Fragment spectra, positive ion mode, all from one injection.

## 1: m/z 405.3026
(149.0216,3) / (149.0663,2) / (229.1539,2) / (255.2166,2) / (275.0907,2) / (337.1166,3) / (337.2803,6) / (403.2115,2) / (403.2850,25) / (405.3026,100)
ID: Best ion formula, uncertain: C25H41O4+. This scan alone may not settle the call. RT = 7.0 min

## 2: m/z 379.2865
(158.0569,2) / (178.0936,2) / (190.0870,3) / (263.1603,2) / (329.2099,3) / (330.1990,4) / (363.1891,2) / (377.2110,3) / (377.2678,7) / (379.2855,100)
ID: Best ion formula, uncertain: C23H39O4+. This scan alone may not settle the call. RT = 7.0 min

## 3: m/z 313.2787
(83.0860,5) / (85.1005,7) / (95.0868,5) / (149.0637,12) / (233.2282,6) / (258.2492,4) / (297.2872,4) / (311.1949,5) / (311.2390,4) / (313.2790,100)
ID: Best ion formula, uncertain: C19H37O3+. This scan alone may not settle the call. RT = 7.0 min

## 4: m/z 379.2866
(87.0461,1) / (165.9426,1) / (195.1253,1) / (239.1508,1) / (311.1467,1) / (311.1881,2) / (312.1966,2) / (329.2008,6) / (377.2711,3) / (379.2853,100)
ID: Best ion formula, uncertain: C23H39O4+. This scan alone may not settle the call. RT = 7.0 min

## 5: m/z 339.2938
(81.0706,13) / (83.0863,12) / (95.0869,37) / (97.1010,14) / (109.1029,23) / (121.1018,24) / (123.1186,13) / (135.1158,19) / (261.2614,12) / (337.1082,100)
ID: Best ion formula, uncertain: C21H39O3+. RT = 7.0 min.
Annotated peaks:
- 81.0706 C6H9+
- 83.0863 C6H11+
- 95.0869 C7H11+
- 97.1010 C7H13+
- 109.1029 C8H13+
- 121.1018 C9H13+
- 123.1186 C9H15+
- 261.2614 C19H33+ loss of C2H6O3

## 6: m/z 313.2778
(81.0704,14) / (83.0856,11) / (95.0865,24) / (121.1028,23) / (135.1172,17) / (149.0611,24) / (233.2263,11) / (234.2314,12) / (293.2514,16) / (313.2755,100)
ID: Best ion formula, uncertain: C19H37O3+. This scan alone may not settle the call. RT = 7.0 min

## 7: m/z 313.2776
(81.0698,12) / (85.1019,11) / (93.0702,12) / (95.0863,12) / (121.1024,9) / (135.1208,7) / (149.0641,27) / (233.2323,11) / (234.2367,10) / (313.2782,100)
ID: Best ion formula, uncertain: C19H37O3+. This scan alone may not settle the call. RT = 7.1 min.
Annotated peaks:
- 81.0698 C6H9+
- 85.1019 C6H13+
- 93.0702 C7H9+
- 95.0863 C7H11+
- 121.1024 C9H13+ loss of C10H24O3
- 313.2782 C19H37O3+ (precursor)

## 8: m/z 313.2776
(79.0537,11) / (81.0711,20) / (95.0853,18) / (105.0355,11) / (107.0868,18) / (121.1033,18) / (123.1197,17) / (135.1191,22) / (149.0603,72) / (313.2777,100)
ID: Best ion formula, uncertain: C19H37O3+. This scan alone may not settle the call. RT = 7.1 min

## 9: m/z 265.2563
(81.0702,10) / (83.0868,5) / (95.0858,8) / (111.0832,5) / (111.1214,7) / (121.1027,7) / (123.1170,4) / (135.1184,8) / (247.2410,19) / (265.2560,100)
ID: Best ion formula, uncertain: C18H33O+. This scan alone may not settle the call. RT = 7.1 min.
Annotated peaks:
- 81.0702 C6H9+ loss of C12H24O
- 83.0868 C6H11+ loss of C12H22O
- 95.0858 C7H11+ loss of C11H22O
- 121.1027 C9H13+ loss of C9H20O
- 123.1170 C9H15+ loss of C9H18O
- 135.1184 C10H15+ loss of C8H18O
- 247.2410 C18H31+ loss of H2O
- 265.2560 C18H33O+ (precursor)

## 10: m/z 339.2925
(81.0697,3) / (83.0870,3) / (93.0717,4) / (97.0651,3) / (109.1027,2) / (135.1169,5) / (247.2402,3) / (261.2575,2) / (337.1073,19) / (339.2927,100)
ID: Best ion formula, uncertain: C21H39O3+. RT = 7.1 min.
Annotated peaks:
- 81.0697 C6H9+
- 83.0870 C6H11+
- 93.0717 C7H9+
- 97.0651 C6H9O+
- 109.1027 C8H13+
- 135.1169 C10H15+
- 261.2575 C19H33+ loss of C2H6O3
- 339.2927 C21H39O3+ (precursor)

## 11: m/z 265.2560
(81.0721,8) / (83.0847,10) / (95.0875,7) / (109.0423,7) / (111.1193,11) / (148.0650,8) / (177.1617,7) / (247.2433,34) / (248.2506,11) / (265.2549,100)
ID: Composition C18H33O+; not identified further. This scan alone may not settle the call. RT = 7.1 min.
Annotated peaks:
- 81.0721 C6H9+ loss of C12H24O
- 83.0847 C6H11+ loss of C12H22O
- 95.0875 C7H11+ loss of C11H22O
- 111.1193 C8H15+ loss of C10H18O
- 247.2433 C18H31+ loss of H2O
- 265.2549 C18H33O+ (precursor)

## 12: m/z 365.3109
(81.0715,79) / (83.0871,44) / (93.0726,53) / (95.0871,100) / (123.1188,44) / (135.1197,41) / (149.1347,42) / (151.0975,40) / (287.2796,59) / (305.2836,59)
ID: Composition C23H41O3+; not identified further. This scan alone may not settle the call. RT = 7.1 min.
Annotated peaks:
- 81.0715 C6H9+
- 83.0871 C6H11+
- 95.0871 C7H11+
- 123.1188 C9H15+
- 149.1347 C11H17+
- 305.2836 C21H37O+ loss of C2H4O2

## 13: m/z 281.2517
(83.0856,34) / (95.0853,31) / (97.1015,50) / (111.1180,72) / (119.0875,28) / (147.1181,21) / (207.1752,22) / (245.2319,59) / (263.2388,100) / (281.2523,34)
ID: Best ion formula, uncertain: C18H33O2+. This scan alone may not settle the call. RT = 7.2 min.
Annotated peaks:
- 83.0856 C6H11+ loss of C12H22O2
- 95.0853 C7H11+ loss of C11H22O2
- 97.1015 C7H13+ loss of C11H20O2
- 111.1180 C8H15+ loss of C10H18O2
- 119.0875 C9H11+ loss of C9H22O2
- 147.1181 C11H15+ loss of C7H18O2
- 207.1752 C14H23O+ loss of C4H10O
- 263.2388 C18H31O+ loss of H2O
- 281.2523 C18H33O2+ (precursor)

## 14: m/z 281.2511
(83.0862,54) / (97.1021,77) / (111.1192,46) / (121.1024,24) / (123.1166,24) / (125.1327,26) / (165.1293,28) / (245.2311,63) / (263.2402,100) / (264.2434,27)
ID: Best ion formula, uncertain: C18H33O2+. This scan alone may not settle the call. RT = 7.2 min.
Annotated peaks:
- 83.0862 C6H11+ loss of C12H22O2
- 97.1021 C7H13+ loss of C11H20O2
- 111.1192 C8H15+ loss of C10H18O2
- 121.1024 C9H13+ loss of C9H20O2
- 123.1166 C9H15+ loss of C9H18O2
- 125.1327 C9H17+ loss of C9H16O2
- 165.1293 C11H17O+ loss of C7H16O
- 263.2402 C18H31O+ loss of H2O

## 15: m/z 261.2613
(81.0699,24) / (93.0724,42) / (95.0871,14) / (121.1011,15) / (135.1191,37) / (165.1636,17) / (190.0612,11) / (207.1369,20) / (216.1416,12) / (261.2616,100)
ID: Best ion formula, uncertain: C19H33+. This scan alone may not settle the call. RT = 7.2 min

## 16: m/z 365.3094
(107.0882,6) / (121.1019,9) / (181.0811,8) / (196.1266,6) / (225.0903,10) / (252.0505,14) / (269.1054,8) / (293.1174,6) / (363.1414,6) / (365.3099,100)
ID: Best ion formula, uncertain: C23H41O3+. This scan alone may not settle the call. RT = 7.3 min

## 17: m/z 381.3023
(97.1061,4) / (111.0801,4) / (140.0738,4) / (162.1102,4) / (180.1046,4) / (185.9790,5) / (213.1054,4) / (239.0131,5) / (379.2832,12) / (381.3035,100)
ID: Composition C21H42NaO4+; not identified further. Another ion of the same compound would help confirm this. RT = 7.4 min

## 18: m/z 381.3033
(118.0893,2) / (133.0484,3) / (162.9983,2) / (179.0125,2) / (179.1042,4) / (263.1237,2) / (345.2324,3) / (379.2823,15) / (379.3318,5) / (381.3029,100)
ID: Best ion formula, uncertain: C21H42NaO4+. Another ion of the same compound would help confirm this. RT = 7.4 min

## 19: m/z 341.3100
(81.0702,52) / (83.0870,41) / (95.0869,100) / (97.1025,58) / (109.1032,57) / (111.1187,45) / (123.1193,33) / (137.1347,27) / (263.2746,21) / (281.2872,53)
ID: Likely formula C21H40O3 ([M+H]+, ion C21H41O3+). RT = 7.4 min.
Annotated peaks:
- 81.0702 C6H9+
- 83.0870 C6H11+
- 95.0869 C7H11+
- 97.1025 C7H13+
- 109.1032 C8H13+
- 111.1187 C8H15+
- 123.1193 C9H15+
- 137.1347 C10H17+
- 263.2746 C19H35+ loss of C2H6O3
- 281.2872 C19H37O+ loss of C2H4O2

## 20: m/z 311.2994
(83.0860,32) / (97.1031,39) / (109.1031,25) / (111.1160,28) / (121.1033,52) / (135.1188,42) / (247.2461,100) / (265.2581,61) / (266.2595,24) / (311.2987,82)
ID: Likely formula C20H38O2 ([M+H]+, ion C20H39O2+). This scan alone may not settle the call. RT = 7.5 min.
Annotated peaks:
- 83.0860 C6H11+
- 97.1031 C7H13+
- 109.1031 C8H13+
- 111.1160 C8H15+
- 121.1033 C9H13+ loss of C11H26O2
- 135.1188 C10H15+ loss of C10H24O2
- 247.2461 C18H31+ loss of C2H8O2
- 311.2987 C20H39O2+ (precursor)

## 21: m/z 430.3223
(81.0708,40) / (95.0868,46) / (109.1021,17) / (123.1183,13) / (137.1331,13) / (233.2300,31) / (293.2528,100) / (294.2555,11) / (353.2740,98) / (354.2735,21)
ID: Best ion formula, uncertain: C23H44NO6+. RT = 7.5 min.
Structure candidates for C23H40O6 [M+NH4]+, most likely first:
- 2,4-diacetyloxyheptadec-16-enyl acetate, C=CCCCCCCCCCCCC(CC(COC(C)=O)OC(C)=O)OC(C)=O 0.47
- something else 0.53
Annotated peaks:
- 81.0708 C6H9+
- 95.0868 C7H11+
- 109.1021 C8H13+
- 123.1183 C9H15+
- 137.1331 C10H17+
- 233.2300 C17H29+ loss of C6H15NO6
- 293.2528 C19H33O2+ loss of C4H11NO4
- 353.2740 C21H37O4+ loss of C2H7NO2

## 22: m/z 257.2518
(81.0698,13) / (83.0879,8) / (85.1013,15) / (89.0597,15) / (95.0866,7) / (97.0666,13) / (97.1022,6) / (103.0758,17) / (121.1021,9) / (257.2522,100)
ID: Best ion formula, uncertain: C16H33O2+. This scan alone may not settle the call. RT = 7.5 min.
Structure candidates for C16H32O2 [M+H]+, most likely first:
- Methyl pentadecanoate, CCCCCCCCCCCCCCC(=O)OC 0.24
- something else 0.76
Annotated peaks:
- 81.0698 C6H9+ loss of C10H24O2
- 83.0879 C6H11+ loss of C10H22O2
- 85.1013 C6H13+ loss of C10H20O2
- 95.0866 C7H11+ loss of C9H22O2
- 97.0666 C6H9O+ loss of C10H24O
- 97.1022 C7H13+ loss of C9H20O2
- 103.0758 C5H11O2+ loss of C11H22
- 121.1021 C9H13+ loss of C7H20O2
- 257.2522 C16H33O2+ (precursor)

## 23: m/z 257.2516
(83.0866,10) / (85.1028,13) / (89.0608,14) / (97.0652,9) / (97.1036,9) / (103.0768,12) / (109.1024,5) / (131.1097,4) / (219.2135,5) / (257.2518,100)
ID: Best ion formula, uncertain: C16H33O2+. This scan alone may not settle the call. RT = 7.5 min.
Structure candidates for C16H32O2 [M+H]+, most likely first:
- Methyl pentadecanoate, CCCCCCCCCCCCCCC(=O)OC 0.16
- Palmitic acid, CCCCCCCCCCCCCCCC(=O)O 0.07
- Ethyl myristate, CCCCCCCCCCCCCC(=O)OCC 0.03
- something else 0.74
Annotated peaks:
- 83.0866 C6H11+ loss of C10H22O2
- 85.1028 C6H13+ loss of C10H20O2
- 97.0652 C6H9O+ loss of C10H24O
- 97.1036 C7H13+ loss of C9H20O2
- 103.0768 C5H11O2+ loss of C11H22
- 109.1024 C8H13+ loss of C8H20O2
- 257.2518 C16H33O2+ (precursor)

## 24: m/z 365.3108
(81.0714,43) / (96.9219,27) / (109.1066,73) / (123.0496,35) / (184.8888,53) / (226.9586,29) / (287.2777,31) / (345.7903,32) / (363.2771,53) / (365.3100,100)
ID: Best ion formula, uncertain: C23H41O3+. This scan alone may not settle the call. RT = 7.6 min

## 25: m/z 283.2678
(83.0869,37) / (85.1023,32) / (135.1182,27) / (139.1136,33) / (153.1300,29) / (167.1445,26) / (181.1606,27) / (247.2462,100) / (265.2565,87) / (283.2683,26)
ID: Composition C18H35O2+; not identified further. This scan alone may not settle the call. RT = 7.6 min.
Annotated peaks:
- 83.0869 C6H11+
- 85.1023 C6H13+ loss of C12H22O2
- 135.1182 C10H15+ loss of C8H20O2
- 139.1136 C9H15O+ loss of C9H20O
- 153.1300 C10H17O+ loss of C8H18O
- 167.1445 C11H19O+ loss of C7H16O
- 181.1606 C12H21O+ loss of C6H14O
- 247.2462 C18H31+ loss of 2 H2O
- 265.2565 C18H33O+ loss of H2O
- 283.2683 C18H35O2+ (precursor)

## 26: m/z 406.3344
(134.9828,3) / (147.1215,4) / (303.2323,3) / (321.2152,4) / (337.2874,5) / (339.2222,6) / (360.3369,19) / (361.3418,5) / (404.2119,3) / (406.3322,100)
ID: Best ion formula, uncertain: C25H44NO3+. This scan alone may not settle the call. RT = 7.6 min

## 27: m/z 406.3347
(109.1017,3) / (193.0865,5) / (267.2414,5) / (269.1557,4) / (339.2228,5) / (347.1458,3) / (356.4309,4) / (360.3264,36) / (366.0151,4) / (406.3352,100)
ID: Best ion formula, uncertain: C25H44NO3+. RT = 7.6 min.
Annotated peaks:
- 109.1017 C8H13+
- 193.0865 C11H13O3+
- 360.3264 C24H42NO+ loss of CH2O2
- 406.3352 C25H44NO3+ (precursor)

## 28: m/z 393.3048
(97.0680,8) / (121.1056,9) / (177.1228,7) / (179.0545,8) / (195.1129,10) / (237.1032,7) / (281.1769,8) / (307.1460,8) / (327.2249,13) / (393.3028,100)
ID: Best ion formula, uncertain: C24H41O4+. This scan alone may not settle the call. RT = 7.7 min

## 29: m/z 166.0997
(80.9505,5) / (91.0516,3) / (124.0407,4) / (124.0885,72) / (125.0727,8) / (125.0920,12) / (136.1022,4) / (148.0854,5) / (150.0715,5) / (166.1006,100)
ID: Best ion formula, uncertain: C8H12N3O+. This scan alone may not settle the call. RT = 7.7 min.
Annotated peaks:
- 124.0885 C6H10N3+ loss of C2H2O
- 125.0727 C6H9N2O+ loss of C2H3N

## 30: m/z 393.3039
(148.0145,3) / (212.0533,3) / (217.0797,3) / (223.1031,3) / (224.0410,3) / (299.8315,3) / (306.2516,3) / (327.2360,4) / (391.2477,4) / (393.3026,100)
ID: Best ion formula, uncertain: C24H41O4+. This scan alone may not settle the call. RT = 7.7 min

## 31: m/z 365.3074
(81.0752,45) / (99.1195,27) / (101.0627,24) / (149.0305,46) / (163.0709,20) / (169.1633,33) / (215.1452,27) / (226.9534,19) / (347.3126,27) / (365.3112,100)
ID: Best ion formula, uncertain: C23H41O3+. This scan alone may not settle the call. RT = 7.8 min

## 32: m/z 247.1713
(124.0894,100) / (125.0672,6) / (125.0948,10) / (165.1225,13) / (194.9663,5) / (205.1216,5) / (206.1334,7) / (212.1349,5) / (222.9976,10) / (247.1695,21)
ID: Best ion formula, uncertain: C16H23O2+. This scan alone may not settle the call. RT = 8.1 min.
Annotated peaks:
- 205.1216 C13H17O2+ loss of C3H6
- 247.1695 C16H23O2+ (precursor)

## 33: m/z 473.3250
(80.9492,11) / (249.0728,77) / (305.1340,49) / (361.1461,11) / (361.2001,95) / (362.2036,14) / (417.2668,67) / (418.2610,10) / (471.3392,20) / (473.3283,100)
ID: Best ion formula, uncertain: C29H45O5+. This scan alone may not settle the call. RT = 8.2 min

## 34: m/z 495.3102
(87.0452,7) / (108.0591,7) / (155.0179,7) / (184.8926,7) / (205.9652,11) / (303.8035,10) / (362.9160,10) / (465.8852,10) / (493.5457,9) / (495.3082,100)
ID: Best ion formula, uncertain: C29H44NaO5+. Another ion of the same compound would help confirm this. RT = 8.3 min

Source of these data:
Species: Homo sapiens
MS platform: impact
Preparation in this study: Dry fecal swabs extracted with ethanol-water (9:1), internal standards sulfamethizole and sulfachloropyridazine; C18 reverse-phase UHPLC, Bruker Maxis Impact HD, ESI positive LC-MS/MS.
Clinical group: healthy
Extract: ethanol-water (9:1)
Method: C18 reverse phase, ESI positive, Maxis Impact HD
Time: day 0
Material: feces
Study: Malawi Legume Study
